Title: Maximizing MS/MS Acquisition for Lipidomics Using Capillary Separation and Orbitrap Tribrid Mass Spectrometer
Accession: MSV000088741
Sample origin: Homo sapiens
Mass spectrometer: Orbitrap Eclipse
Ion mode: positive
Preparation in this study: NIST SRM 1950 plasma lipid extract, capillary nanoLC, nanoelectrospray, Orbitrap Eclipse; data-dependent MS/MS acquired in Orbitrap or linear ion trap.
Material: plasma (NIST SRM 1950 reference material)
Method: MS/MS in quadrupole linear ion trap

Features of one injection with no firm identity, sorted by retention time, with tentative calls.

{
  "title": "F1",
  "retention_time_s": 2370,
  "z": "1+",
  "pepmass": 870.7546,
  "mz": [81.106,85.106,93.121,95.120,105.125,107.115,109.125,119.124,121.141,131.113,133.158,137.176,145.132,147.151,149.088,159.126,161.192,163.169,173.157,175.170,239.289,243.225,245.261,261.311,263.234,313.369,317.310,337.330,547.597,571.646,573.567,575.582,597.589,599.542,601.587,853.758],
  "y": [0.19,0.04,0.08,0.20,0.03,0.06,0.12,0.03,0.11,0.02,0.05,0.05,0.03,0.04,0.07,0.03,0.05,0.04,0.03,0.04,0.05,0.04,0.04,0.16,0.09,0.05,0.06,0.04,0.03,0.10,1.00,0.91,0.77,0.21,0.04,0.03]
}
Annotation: Best ion formula, uncertain: C55H100NO6+.

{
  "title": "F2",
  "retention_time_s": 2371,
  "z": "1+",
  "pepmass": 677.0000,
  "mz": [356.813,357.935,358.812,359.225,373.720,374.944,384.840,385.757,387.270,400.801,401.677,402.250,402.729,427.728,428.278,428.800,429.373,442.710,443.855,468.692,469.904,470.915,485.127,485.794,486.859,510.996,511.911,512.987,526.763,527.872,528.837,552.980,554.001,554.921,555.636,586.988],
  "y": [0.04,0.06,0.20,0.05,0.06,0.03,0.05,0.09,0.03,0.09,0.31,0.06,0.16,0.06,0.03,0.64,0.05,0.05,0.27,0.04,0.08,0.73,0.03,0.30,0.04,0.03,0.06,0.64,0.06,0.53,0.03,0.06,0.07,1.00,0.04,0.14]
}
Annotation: Reads as inorganic or metal-containing ion. Estimated probability 0.65.

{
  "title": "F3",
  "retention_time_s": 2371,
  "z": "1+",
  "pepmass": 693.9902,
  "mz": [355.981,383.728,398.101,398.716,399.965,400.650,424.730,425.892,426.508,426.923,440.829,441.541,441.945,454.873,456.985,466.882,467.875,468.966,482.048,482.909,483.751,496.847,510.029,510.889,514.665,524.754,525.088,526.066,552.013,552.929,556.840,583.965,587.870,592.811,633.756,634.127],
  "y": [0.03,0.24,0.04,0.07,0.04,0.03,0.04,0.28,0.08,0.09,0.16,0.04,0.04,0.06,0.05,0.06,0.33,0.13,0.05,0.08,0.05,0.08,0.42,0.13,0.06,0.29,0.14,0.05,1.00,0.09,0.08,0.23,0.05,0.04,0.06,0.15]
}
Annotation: Reads as inorganic or metal-containing ion. Estimated probability 0.65.

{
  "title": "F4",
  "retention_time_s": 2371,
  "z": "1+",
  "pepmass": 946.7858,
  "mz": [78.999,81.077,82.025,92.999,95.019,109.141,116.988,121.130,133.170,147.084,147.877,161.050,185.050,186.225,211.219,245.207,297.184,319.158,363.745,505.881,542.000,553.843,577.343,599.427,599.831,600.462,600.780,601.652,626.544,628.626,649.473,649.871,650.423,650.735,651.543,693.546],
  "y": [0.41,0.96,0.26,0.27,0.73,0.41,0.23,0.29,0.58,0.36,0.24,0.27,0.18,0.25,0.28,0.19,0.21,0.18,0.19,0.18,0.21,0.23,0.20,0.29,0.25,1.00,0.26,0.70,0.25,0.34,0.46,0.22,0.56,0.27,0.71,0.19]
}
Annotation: Composition C61H104NO6+; not identified further. Much of the strong signal is not assigned to this ion.

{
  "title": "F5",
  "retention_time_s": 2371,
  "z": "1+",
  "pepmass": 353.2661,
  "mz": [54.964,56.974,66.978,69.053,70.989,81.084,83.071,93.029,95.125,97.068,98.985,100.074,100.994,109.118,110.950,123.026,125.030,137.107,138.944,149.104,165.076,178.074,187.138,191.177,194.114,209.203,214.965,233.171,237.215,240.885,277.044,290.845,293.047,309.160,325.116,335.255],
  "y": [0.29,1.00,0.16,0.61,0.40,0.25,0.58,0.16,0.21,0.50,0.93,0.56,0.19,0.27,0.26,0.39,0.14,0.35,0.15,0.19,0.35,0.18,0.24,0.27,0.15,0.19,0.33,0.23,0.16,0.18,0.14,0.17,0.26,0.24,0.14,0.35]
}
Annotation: Precursor loses H2O to 335.255. No formula scored well. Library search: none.

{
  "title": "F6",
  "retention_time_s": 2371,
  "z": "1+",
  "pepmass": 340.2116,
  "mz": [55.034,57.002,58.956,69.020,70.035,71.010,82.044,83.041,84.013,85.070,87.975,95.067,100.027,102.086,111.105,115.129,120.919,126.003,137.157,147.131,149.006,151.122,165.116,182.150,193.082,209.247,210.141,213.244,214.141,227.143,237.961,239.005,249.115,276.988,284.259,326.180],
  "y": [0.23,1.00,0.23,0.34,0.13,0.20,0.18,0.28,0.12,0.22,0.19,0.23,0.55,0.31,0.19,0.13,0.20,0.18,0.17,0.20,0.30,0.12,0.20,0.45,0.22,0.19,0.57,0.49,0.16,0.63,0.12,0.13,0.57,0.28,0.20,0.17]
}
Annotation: Best ion formula, uncertain: C18H30NO5+.

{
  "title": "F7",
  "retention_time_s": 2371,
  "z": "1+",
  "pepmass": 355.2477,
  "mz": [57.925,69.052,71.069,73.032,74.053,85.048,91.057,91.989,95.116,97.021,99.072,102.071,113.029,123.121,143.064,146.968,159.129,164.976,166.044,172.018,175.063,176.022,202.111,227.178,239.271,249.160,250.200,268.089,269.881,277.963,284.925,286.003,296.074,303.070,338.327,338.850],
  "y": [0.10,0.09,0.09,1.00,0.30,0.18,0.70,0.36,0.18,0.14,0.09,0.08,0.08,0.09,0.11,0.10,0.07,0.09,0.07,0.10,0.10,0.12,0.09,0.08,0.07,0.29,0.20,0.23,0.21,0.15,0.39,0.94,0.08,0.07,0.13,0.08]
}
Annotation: Reads as siloxane background ion. This scan alone may not settle the call. Estimated probability 0.93.

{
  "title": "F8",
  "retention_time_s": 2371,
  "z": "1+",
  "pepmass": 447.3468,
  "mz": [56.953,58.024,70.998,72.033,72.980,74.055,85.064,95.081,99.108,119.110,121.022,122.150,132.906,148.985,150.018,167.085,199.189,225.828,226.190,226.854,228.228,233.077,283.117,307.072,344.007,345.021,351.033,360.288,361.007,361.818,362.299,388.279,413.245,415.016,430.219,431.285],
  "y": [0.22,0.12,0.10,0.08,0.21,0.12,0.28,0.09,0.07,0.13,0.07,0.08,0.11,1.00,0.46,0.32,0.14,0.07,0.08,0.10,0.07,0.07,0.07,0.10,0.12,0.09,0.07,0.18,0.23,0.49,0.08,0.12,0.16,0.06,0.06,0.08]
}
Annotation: Best ion formula, uncertain: C28H47O4+. Much of the strong signal is not assigned to this ion.

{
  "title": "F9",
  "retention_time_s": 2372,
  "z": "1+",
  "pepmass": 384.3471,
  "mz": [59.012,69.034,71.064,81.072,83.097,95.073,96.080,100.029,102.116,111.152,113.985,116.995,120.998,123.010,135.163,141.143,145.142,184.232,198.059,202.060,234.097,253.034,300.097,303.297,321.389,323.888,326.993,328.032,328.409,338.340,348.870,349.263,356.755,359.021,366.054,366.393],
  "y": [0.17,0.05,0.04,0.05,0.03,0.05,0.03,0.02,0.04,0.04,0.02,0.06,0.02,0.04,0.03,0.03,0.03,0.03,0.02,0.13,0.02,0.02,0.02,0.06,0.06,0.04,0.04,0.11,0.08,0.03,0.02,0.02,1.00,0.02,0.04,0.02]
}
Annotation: Best ion formula, uncertain: C23H46NO3+. Much of the strong signal is not assigned to this ion.

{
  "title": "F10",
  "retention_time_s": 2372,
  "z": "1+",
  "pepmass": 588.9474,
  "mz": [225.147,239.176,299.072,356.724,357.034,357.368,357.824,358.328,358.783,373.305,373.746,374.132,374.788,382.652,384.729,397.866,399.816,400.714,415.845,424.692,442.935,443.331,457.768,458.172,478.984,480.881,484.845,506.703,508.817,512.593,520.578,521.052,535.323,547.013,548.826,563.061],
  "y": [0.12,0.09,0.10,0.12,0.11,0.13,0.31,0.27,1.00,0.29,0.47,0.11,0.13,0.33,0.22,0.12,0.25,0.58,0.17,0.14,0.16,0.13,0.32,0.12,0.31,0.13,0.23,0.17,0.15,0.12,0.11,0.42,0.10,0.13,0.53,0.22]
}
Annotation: Reads as inorganic or metal-containing ion. Estimated probability 0.65.

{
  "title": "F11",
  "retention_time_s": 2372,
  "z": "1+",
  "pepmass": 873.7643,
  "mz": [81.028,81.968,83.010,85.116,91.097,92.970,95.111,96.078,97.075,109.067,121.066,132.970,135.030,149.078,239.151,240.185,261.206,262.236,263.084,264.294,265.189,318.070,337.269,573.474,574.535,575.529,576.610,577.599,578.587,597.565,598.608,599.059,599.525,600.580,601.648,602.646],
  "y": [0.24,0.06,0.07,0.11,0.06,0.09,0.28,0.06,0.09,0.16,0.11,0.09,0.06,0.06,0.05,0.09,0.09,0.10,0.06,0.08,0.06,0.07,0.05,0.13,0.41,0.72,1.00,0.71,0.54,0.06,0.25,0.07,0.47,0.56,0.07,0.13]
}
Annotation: Best ion formula, uncertain: C54H101N2O6+. This ion alone may not settle the call.

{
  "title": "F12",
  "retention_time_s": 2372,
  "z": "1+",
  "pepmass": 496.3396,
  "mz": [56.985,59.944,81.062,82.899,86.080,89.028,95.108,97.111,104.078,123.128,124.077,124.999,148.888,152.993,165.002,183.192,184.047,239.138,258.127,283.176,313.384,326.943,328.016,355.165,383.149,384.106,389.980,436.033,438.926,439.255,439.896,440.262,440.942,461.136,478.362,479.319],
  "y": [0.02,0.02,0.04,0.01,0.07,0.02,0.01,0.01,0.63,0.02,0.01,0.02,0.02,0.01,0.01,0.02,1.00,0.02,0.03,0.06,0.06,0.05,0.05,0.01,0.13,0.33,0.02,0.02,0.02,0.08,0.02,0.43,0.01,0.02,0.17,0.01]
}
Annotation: Best ion formula, uncertain: C24H51NO7P+. Much of the strong signal is not assigned to this ion.

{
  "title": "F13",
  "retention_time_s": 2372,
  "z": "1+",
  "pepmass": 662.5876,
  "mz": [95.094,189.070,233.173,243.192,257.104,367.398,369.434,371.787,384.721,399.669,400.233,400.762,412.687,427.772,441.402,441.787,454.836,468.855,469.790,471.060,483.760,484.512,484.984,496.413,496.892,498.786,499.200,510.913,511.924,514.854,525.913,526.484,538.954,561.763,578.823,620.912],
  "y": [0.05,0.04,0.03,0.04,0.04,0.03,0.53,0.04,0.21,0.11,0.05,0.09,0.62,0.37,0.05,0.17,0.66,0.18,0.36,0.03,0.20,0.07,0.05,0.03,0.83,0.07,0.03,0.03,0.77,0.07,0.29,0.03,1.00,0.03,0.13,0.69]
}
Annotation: Reads as inorganic or metal-containing ion. Estimated probability 0.65.

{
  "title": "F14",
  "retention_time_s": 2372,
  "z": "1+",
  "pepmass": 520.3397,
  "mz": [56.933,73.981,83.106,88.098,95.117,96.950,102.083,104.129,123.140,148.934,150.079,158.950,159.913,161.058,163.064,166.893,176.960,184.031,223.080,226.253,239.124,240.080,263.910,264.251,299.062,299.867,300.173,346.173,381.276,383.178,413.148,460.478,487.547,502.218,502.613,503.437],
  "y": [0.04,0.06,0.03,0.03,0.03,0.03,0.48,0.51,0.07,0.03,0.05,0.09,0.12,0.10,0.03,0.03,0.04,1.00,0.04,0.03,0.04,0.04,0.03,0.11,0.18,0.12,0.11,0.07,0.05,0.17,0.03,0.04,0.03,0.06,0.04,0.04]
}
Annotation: Composition C26H51NO7P+; not identified further. This scan alone may not settle the call.

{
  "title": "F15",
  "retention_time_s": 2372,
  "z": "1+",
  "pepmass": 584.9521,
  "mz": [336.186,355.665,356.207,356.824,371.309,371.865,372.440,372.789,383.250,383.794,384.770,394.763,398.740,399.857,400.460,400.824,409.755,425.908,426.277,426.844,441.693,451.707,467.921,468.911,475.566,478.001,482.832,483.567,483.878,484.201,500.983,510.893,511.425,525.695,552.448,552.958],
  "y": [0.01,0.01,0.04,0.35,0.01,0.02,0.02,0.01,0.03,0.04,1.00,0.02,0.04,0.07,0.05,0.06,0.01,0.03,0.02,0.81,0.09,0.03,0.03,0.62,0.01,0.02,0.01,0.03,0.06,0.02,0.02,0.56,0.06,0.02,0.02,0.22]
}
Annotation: Reads as inorganic or metal-containing ion. Estimated probability 0.65.

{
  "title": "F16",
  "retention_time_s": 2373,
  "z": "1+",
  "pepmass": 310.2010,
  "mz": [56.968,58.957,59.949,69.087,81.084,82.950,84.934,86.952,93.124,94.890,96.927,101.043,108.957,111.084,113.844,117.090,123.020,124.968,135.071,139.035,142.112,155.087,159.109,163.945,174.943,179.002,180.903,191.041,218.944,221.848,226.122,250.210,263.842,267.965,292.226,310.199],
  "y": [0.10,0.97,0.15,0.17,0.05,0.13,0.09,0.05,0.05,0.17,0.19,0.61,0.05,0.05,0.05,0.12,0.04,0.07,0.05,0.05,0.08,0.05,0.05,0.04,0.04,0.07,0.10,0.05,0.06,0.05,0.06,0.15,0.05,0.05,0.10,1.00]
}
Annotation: Best ion formula, uncertain: C17H28NO4+. Much of the strong signal is not assigned to this ion.
